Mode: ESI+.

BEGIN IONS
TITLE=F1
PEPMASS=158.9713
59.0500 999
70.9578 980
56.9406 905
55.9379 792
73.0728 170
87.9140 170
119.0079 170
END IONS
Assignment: Reads as inorganic or metal-containing ion. A better scan would help confirm this. Confidence 0.77. Retention time: 24.5 min. Collision energy 20.

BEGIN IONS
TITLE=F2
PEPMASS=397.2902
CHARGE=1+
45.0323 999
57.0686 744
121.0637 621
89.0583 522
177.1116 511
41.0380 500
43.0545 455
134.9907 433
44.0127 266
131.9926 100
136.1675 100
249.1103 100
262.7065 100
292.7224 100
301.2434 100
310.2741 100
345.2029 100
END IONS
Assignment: Fragments with one fitting formula: 89.0583 C4H9O2+, 57.0686 C4H9+, 45.0323 C2H5O+, 43.0545 C3H7+, 41.0380 C3H5+. Often a marker: 89.0583 (polyethylene glycol unit); isomers are possible. Formula: undetermined. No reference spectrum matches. Retention time: 24.5 min. Collision energy 20.

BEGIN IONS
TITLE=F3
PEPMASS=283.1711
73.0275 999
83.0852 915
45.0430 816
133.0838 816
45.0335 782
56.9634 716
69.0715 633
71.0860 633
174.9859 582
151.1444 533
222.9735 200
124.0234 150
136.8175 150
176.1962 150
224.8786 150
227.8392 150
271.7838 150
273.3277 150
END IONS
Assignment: The ion is C12H27O7+. A better scan would help confirm this. Retention time: 24.5 min. Collision energy 20.

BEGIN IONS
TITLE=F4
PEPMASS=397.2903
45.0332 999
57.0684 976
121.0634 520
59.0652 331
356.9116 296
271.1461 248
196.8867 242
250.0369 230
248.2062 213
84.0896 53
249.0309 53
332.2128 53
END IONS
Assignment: Fragments with one fitting formula: 57.0684 C4H9+, 45.0332 C2H5O+. Formula: undetermined. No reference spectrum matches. Retention time: 24.5 min. Collision energy 20.

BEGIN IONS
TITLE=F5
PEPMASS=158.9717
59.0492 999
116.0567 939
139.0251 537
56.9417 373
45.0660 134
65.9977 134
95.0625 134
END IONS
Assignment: Reads as inorganic or metal-containing ion. A better scan would help confirm this. Confidence 0.78. Retention time: 24.5 min. Collision energy 20.

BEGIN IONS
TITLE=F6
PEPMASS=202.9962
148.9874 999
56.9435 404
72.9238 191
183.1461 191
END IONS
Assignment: Reads as inorganic or metal-containing ion. A better scan would help confirm this. Confidence 0.78. Retention time: 24.5 min. Collision energy 20.

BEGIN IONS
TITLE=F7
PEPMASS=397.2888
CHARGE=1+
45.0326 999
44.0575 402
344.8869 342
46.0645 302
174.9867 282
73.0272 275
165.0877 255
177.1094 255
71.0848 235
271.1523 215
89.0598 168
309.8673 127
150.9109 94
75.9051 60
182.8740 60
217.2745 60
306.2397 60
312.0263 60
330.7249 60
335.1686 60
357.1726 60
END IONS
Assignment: Fragments with one fitting formula: 89.0598 C4H9O2+, 73.0272 C3H5O2+, 71.0848 C5H11+, 46.0645 C2H8N+, 45.0326 C2H5O+. Often a marker: 89.0598 (polyethylene glycol unit); isomers are possible. Formula: undetermined. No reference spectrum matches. Retention time: 24.5 min. Collision energy 20.

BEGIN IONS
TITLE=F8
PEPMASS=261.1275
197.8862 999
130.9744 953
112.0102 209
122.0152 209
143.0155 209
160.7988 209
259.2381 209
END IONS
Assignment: Ion formula probably C10H22NaO6+. This ion alone may not settle the call. Retention time: 24.5 min. Collision energy 20.

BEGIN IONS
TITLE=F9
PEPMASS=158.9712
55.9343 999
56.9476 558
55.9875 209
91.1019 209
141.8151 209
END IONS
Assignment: Reads as inorganic or metal-containing ion. Confidence 0.65. Retention time: 24.5 min. Collision energy 20.

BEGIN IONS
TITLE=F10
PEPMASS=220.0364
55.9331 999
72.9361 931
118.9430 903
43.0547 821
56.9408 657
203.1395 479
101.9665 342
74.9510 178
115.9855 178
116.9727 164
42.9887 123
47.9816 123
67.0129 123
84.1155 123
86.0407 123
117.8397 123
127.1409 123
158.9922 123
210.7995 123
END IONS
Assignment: Reads as inorganic or metal-containing ion. Confidence 0.65. Retention time: 24.5 min. Collision energy 20.

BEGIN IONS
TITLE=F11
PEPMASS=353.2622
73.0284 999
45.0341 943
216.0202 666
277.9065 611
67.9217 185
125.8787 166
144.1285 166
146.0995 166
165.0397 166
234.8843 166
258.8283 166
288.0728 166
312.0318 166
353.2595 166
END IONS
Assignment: Fragments with one fitting formula: 73.0284 C3H5O2+, 45.0341 C2H5O+. Formula: undetermined. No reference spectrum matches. Retention time: 24.5 min. Collision energy 20.

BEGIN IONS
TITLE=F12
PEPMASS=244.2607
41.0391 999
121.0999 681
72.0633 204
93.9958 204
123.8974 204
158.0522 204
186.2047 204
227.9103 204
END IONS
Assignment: Ion formula probably C15H34NO+. A better scan would help confirm this. The spectrum may be mixed. Retention time: 24.5 min. Collision energy 20.

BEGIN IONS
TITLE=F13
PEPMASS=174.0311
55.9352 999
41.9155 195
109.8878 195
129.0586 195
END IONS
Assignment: Reads as inorganic or metal-containing ion. Confidence 0.65. Retention time: 24.5 min. Collision energy 20.

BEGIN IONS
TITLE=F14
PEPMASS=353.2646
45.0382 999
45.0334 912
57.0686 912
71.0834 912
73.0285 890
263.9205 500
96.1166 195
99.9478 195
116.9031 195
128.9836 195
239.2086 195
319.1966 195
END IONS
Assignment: Fragments with one fitting formula: 73.0285 C3H5O2+, 71.0834 C5H11+, 57.0686 C4H9+, 45.0334 C2H5O+. Formula: undetermined. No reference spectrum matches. Retention time: 24.5 min. Collision energy 20.

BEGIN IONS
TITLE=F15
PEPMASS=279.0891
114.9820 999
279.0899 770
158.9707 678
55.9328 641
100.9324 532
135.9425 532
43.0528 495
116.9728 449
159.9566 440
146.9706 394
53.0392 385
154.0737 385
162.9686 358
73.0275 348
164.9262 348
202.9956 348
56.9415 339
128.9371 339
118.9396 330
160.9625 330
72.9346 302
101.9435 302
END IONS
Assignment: Fragments with one fitting formula: 73.0275 C3H5O2+, 53.0392 C4H5+, 43.0528 C3H7+. Formula: undetermined. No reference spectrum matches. Retention time: 24.5 min. Collision energy 20.

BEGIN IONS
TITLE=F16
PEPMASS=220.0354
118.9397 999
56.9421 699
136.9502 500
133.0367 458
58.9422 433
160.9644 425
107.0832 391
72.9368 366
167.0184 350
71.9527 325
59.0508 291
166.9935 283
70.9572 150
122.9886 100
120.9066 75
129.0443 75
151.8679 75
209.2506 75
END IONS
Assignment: Reads as inorganic or metal-containing ion. Confidence 0.65. Retention time: 24.5 min. Collision energy 20.

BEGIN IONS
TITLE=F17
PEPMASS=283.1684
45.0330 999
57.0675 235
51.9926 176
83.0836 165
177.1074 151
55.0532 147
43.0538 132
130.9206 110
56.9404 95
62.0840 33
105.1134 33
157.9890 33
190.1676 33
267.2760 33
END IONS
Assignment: Formula candidates: C19H23O2+, score 0.85. The first would be C19H22O2 as [M+H]+. If C19H23O2+: fragment formulas: 83.0836 C6H11+, 55.0532 C4H7+, 45.0330 C2H5O+, 43.0538 C3H7+. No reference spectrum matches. Retention time: 24.5 min. Collision energy 20.

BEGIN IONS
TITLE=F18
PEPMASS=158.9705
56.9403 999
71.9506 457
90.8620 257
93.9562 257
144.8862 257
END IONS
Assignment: Reads as inorganic or metal-containing ion. Confidence 0.65. Retention time: 24.5 min. Collision energy 20.

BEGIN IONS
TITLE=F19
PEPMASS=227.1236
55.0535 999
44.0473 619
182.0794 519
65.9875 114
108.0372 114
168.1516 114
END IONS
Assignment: Ion formula probably C12H19O4+. A better scan would help confirm this. Much of the strong signal is not assigned to this ion. Retention time: 24.5 min. Collision energy 20.

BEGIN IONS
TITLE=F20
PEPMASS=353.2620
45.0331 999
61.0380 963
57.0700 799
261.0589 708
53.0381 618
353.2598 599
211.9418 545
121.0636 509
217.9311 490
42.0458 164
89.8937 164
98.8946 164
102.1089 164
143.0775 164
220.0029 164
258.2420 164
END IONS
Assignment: Fragments with one fitting formula: 57.0700 C4H9+, 45.0331 C2H5O+. Formula: undetermined. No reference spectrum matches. Retention time: 24.5 min. Collision energy 20.

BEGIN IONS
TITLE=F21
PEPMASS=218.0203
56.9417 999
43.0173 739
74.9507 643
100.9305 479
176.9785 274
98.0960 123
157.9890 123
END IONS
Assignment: Reads as inorganic or metal-containing ion. Confidence 0.65. Retention time: 24.5 min. Collision energy 20.

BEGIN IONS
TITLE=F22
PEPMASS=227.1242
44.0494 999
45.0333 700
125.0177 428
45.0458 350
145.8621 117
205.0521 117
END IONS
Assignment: Ion formula probably C12H19O4+. A better scan would help confirm this. Much of the strong signal is not assigned to this ion. Retention time: 24.5 min. Collision energy 20.

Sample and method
Species: Homo sapiens
MS platform: Bruker TIMS tof MS
Preparation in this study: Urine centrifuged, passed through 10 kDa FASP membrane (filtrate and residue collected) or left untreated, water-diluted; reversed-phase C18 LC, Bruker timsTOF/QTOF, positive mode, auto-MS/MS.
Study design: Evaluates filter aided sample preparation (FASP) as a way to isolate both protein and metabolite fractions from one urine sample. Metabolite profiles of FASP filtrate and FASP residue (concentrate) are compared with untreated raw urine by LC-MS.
Extract: FASP filtrate
Material: urine
This injection: factor: Metabolite peak Area; chromatography: Reversed phase; Bruker Intensity Solo 1.8 C18-2 (2.1 × 100 mm 1.8 μm 90 Å)
Data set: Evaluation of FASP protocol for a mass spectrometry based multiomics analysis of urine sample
